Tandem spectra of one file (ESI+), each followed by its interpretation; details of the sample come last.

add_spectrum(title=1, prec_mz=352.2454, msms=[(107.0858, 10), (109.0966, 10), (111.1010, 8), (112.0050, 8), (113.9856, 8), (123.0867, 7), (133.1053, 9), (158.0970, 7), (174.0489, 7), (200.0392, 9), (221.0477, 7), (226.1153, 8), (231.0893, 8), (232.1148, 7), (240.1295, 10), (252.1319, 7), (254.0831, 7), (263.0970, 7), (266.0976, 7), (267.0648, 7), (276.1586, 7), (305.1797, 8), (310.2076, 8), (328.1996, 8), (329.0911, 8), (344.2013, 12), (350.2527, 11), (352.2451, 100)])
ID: Composition C18H35NNaO4+; not identified further. Another ion of the same compound would help confirm this. Retention time: 6.9 min.

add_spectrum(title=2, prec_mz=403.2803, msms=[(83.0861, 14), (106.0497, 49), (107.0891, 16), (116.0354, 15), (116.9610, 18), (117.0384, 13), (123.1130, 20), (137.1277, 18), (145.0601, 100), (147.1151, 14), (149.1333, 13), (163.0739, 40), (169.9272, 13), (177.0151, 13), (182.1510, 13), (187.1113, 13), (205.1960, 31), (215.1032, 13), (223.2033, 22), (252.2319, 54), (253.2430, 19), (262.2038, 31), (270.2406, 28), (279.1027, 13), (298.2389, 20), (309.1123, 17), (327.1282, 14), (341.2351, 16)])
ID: By mass alone: 149.1333 C11H17+, 106.0497 C3H8NO3+, 83.0861 C6H11+. Tentative formulas, best first: C20H39N2O6+ 0.14. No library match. Retention time: 6.0 min.

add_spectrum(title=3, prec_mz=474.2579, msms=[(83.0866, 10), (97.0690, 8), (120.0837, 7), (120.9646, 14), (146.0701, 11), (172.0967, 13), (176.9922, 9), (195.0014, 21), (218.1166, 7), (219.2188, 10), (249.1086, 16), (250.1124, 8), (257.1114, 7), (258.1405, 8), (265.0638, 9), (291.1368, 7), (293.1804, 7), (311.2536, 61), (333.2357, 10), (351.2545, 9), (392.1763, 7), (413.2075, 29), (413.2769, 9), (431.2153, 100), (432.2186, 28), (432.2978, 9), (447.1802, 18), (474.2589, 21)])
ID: Likely the lipid LPE 16:1 (C21H42NO7P, [M+Na]+). Estimated probability 0.75. Retention time: 6.1 min.
Assigned peaks: m/z 83.0866 C6H11+ | m/z 172.0967 C8H14NO3+ | m/z 176.9922 C3H7NaO5P+ | m/z 413.2075 C19H35NaO6P+ (C2H7NO lost) | m/z 431.2153 C19H37NaO7P+ (C2H5N lost) | m/z 474.2589 C21H42NNaO7P+ (precursor)

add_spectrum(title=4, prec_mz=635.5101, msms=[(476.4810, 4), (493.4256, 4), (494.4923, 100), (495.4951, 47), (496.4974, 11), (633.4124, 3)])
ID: Ion C34H72N2O6P+, likely [M+H]+ of C34H71N2O6P; structure open. Estimated probability 0.95. Retention time: 9.3 min.
Assigned peaks: m/z 476.4810 C32H62NO+ (C2H10NO5P lost) | m/z 494.4923 C32H64NO2+ (C2H8NO4P lost)

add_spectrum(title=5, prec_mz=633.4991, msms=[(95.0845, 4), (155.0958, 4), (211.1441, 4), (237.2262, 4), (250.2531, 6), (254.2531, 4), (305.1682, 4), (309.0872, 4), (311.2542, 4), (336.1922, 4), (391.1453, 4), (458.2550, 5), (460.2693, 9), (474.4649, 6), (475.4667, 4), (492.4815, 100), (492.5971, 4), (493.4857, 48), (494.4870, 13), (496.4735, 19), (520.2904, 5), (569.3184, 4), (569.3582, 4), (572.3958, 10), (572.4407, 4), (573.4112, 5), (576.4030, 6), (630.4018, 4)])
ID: A weak lead: PE-Cer 32:1;O2, C34H69N2O6P, [M+H]+. Estimated probability 0.58. Retention time: 8.8 min.
Assigned peaks: m/z 250.2531 C17H32N+ | m/z 474.4649 C32H60NO+ (C2H10NO5P lost) | m/z 492.4815 C32H62NO2+ (C2H8NO4P lost) | m/z 496.4735 C31H62NO3+ (C3H8NO3P lost) | m/z 572.4407 C32H63NO5P+ (C2H7NO lost)

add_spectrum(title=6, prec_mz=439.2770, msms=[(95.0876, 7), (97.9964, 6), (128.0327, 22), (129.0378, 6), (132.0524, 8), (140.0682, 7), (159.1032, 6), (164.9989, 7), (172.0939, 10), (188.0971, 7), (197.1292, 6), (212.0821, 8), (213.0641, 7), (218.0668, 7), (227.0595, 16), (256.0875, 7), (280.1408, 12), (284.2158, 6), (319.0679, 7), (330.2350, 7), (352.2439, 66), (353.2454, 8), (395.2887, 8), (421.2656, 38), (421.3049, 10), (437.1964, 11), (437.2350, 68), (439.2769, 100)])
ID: Best ion formula, uncertain: C21H40N2NaO6+. Another ion of the same compound would help confirm this. Estimated probability 0.77. Retention time: 6.4 min.
Assigned peaks: m/z 140.0682 C5H11NNaO2+ | m/z 159.1032 C8H15O3+ | m/z 172.0939 C6H15NNaO3+ | m/z 218.0668 C8H12NO6+ | m/z 352.2439 C18H35NNaO4+ (C3H5NO2 lost) | m/z 395.2887 C20H40N2NaO4+ (CO2 lost) | m/z 421.2656 C21H38N2NaO5+ (H2O lost) | m/z 439.2769 C21H40N2NaO6+ (precursor)

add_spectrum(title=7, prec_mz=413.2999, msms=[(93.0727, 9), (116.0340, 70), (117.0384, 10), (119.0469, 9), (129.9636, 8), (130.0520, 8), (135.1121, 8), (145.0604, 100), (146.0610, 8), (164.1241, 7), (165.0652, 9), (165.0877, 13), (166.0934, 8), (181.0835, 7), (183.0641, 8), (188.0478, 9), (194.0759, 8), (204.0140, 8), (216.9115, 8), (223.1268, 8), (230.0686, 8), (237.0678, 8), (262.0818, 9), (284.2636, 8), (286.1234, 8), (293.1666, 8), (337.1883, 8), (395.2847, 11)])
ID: By mass alone: 116.0340 C4H6NO3+. Tentative formulas, best first: C22H41N2O5+ 0.15. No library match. Retention time: 6.7 min.

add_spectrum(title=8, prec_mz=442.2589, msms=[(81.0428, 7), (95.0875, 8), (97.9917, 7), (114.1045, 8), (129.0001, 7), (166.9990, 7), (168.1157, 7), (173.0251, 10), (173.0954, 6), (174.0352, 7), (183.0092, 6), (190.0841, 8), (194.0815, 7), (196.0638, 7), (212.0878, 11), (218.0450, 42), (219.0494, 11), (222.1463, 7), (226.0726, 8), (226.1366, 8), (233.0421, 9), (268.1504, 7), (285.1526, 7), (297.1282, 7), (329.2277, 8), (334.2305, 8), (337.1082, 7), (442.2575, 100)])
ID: By mass alone: 95.0875 C7H11+. Tentative formulas, best first: C23H40NO5S+ 0.19. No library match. Retention time: 6.7 min.

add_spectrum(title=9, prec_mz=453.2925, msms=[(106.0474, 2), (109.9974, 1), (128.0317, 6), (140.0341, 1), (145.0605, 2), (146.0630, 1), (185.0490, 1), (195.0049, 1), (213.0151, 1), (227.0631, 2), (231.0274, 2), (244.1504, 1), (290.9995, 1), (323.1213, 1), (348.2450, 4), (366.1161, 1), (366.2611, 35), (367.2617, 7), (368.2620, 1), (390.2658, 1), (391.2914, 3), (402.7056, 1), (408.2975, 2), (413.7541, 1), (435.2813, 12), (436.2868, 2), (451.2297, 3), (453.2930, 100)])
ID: Ion C22H42N2NaO6+, likely [M+Na]+ of C22H42N2O6; structure open. This scan alone may not settle the call. Estimated probability 0.93. Retention time: 6.6 min.
Structure candidates for C22H42N2O6 [M+Na]+, most likely first: N-3-hydroxy-13-methyl-hexadecanoyl glycyl-serine, CC(C)CCCCCCCCCCCC(O)CC(=O)NCC(=O)NC(CO)C(=O)O, p=30% | CCCCCCCCCCCCCCC(O)CC(=O)NCC(=O)NC(CO)C(=O)O (in silico), p=4% | not listed, p=66%
Assigned peaks: m/z 128.0317 C3H7NNaO3+ | m/z 145.0605 C5H9N2O3+ | m/z 391.2914 C21H40N2NaO3+ (CH2O3 lost) | m/z 435.2813 C22H40N2NaO5+ (H2O lost) | m/z 453.2930 C22H42N2NaO6+ (precursor)

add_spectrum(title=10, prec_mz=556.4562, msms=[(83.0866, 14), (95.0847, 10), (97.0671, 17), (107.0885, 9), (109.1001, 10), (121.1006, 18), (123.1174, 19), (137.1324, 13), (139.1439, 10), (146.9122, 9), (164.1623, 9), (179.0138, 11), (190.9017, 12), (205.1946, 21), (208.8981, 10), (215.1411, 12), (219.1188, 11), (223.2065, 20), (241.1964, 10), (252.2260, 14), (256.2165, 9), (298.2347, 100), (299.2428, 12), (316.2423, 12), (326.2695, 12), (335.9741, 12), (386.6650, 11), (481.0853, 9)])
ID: By mass alone: 83.0866 C6H11+. No formula scored well. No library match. Retention time: 10.0 min.

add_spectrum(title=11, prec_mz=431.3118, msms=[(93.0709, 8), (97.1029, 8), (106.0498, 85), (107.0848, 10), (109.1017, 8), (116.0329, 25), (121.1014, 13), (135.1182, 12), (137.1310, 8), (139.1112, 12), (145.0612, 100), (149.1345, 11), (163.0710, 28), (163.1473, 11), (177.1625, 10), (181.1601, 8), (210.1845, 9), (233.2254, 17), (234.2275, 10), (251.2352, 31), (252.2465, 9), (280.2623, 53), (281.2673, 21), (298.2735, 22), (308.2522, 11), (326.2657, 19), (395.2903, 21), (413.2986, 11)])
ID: [M+H]+ of C22H42N2O6; a weak lead is N-3-hydroxy-13-methyl-hexadecanoyl glycyl-serine, CC(C)CCCCCCCCCCCC(O)CC(=O)NCC(=O)NC(CO)C(=O)O or something close to it. Estimated probability 0.63. Retention time: 6.6 min.
Structure candidates for C22H42N2O6 [M+H]+, most likely first: N-3-hydroxy-13-methyl-hexadecanoyl glycyl-serine, CC(C)CCCCCCCCCCCC(O)CC(=O)NCC(=O)NC(CO)C(=O)O, p=63% | CCCCCCCCCCCCCCC(O)CC(=O)NCC(=O)NC(CO)C(=O)O (in silico), p=4% | not listed, p=33%
Assigned peaks: m/z 93.0709 C7H9+ | m/z 97.1029 C7H13+ | m/z 106.0498 C3H8NO3+ | m/z 107.0848 C8H11+ | m/z 109.1017 C8H13+ | m/z 116.0329 C4H6NO3+ | m/z 121.1014 C9H13+ | m/z 135.1182 C10H15+ | m/z 137.1310 C10H17+ | m/z 139.1112 C9H15O+ | m/z 145.0612 C5H9N2O3+ | m/z 149.1345 C11H17+ | m/z 163.0710 C5H11N2O4+ | m/z 163.1473 C12H19+ | m/z 177.1625 C13H21+ | m/z 181.1601 C12H21O+ | m/z 210.1845 C13H24NO+ | m/z 233.2254 C17H29+ (C5H14N2O6 lost) | m/z 251.2352 C17H31O+ (C5H12N2O5 lost) | m/z 280.2623 C18H34NO+ (C4H9NO5 lost) | m/z 298.2735 C18H36NO2+ (C4H7NO4 lost) | m/z 326.2657 C19H36NO3+ (C3H7NO3 lost) | m/z 395.2903 C22H39N2O4+ (2 H2O lost) | m/z 413.2986 C22H41N2O5+ (H2O lost)

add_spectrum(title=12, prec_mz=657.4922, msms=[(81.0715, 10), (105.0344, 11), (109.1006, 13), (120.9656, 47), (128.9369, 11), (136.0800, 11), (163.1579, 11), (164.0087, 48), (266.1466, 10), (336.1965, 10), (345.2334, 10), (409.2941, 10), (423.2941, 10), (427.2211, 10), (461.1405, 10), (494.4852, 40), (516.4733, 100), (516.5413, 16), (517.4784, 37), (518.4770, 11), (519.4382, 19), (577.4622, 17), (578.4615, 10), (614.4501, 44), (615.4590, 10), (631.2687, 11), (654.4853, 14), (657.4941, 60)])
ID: Likely the lipid PE-Cer 32:0;O2 (C34H71N2O6P, [M+Na]+). Another ion of the same compound would help confirm this. Estimated probability 0.83. Retention time: 9.3 min.
Assigned peaks: m/z 81.0715 C6H9+ | m/z 105.0344 C7H5O+ | m/z 164.0087 C2H8NNaO4P+ | m/z 516.4733 C32H63NNaO2+ (C2H8NO4P lost) | m/z 614.4501 C32H66NNaO6P+ (C2H5N lost) | m/z 657.4941 C34H71N2NaO6P+ (precursor)

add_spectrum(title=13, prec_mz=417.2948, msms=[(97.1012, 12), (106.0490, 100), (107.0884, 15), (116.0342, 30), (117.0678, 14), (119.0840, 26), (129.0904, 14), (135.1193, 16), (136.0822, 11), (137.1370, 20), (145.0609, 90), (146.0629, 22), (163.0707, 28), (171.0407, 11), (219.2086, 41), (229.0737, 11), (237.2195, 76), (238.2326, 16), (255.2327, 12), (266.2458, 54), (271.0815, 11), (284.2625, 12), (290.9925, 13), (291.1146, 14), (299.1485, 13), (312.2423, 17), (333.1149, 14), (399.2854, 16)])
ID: Best ion formula, uncertain: C21H41N2O6+. Estimated probability 0.83. Retention time: 6.4 min.
Structure candidates for C21H40N2O6 [M+H]+, most likely first: CCCCCCCCCCCCCC(O)CC(=O)NCC(=O)NC(CO)C(=O)O (in silico), p=11% | CCCCCCCCCCCCCCC(O)C(=O)NCC(=O)NC(CO)C(=O)O (in silico), p=3% | not listed, p=86%
Assigned peaks: m/z 97.1012 C7H13+ | m/z 106.0490 C3H8NO3+ | m/z 116.0342 C4H6NO3+ | m/z 117.0678 C4H9N2O2+ | m/z 119.0840 C9H11+ | m/z 129.0904 C7H13O2+ | m/z 145.0609 C5H9N2O3+ | m/z 163.0707 C5H11N2O4+ | m/z 171.0407 C6H7N2O4+ | m/z 237.2195 C16H29O+ (C5H12N2O5 lost) | m/z 255.2327 C16H31O2+ (C5H10N2O4 lost) | m/z 266.2458 C17H32NO+ (C4H9NO5 lost) | m/z 399.2854 C21H39N2O5+ (H2O lost)

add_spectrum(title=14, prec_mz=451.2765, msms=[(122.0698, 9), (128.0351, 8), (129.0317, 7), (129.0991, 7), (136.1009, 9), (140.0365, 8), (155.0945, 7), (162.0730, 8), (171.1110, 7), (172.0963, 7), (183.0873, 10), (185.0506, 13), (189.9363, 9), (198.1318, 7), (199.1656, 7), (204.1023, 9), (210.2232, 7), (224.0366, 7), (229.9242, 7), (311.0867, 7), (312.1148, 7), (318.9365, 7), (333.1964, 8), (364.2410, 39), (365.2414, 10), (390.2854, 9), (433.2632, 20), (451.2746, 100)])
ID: Best ion formula, uncertain: C22H40N2NaO6+. Another ion of the same compound would help confirm this. Retention time: 6.3 min.

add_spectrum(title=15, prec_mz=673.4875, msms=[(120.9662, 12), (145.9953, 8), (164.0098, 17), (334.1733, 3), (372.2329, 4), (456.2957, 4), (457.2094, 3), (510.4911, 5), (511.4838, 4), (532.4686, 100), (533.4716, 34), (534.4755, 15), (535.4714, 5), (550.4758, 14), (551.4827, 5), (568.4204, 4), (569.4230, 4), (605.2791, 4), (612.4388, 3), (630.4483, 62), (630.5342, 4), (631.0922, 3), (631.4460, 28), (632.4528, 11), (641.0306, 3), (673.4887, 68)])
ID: Likely the lipid PE-Cer 32:0;O3 (C34H71N2O7P, [M+Na]+). Estimated probability 0.81. Retention time: 9.0 min.
Assigned peaks: m/z 510.4911 C32H64NO3+ (C2H7NNaO4P lost) | m/z 511.4838 C31H63N2O3+ (C3H8NaO4P lost) | m/z 532.4686 C32H63NNaO3+ (C2H8NO4P lost) | m/z 630.4483 C32H66NNaO7P+ (C2H5N lost) | m/z 631.4460 C31H65N2NaO7P+ (C3H6 lost) | m/z 673.4887 C34H71N2NaO7P+ (precursor)

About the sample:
Source given for the study: environmental samples
Acquired on: maXis
Preparation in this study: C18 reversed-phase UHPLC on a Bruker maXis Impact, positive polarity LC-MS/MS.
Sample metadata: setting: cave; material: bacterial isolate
Dataset: Cave Bacteria Metabolic Profiling
Keywords: Cave Bacteria
